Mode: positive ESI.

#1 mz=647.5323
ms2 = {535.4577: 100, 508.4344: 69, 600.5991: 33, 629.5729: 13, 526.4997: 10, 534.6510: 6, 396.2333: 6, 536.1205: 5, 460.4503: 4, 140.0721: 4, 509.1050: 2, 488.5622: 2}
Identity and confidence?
Likely inorganic or metal-containing ion. A better scan would help confirm this. RT = 16.0 min

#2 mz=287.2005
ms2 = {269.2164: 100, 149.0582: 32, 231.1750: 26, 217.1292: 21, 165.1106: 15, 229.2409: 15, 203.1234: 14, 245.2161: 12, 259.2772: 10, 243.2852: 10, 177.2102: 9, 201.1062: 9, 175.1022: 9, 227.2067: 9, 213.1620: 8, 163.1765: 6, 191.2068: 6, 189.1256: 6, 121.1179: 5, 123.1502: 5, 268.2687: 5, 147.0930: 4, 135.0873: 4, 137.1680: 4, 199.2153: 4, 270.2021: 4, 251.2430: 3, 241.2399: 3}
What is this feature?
The ion is C19H27O2+. A better scan would help confirm this. Some main peaks are unassigned, so the spectrum may be mixed. RT = 16.0 min

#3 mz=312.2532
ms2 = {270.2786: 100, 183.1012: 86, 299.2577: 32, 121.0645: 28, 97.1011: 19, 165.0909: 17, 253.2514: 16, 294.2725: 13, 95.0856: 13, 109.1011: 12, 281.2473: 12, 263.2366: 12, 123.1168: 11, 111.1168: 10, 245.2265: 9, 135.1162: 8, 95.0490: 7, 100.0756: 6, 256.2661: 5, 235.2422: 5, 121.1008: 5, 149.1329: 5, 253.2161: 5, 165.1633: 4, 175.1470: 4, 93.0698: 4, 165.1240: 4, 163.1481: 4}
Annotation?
Best ion formula, uncertain: C18H34NO3+. A better scan would help confirm this. RT = 16.1 min.
Fragment ions: m/z 253.2514 C17H33O+; m/z 253.2161 C16H29O2+; m/z 235.2422 C17H31+; m/z 183.1012 C10H15O3+; m/z 165.1633 C12H21+; m/z 165.0909 C10H13O2+; m/z 149.1329 C11H17+; m/z 135.1162 C10H15+; m/z 123.1168 C9H15+; m/z 121.1008 C9H13+; m/z 121.0645 C8H9O+; m/z 111.1168 C8H15+; m/z 109.1011 C8H13+; m/z 100.0756 C5H10NO+; m/z 97.1011 C7H13+; m/z 95.0856 C7H11+; m/z 95.0490 C6H7O+; m/z 93.0698 C7H9+

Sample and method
Source: Homo sapiens
MS platform: LTQ Orbitrap Velos
Study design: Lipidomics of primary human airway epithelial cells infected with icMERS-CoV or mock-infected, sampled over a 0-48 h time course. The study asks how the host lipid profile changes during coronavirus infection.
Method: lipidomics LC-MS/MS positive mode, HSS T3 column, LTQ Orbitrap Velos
Treatment: mock infection
Time: 36 h
Material: primary human airway epithelial cells
Dataset: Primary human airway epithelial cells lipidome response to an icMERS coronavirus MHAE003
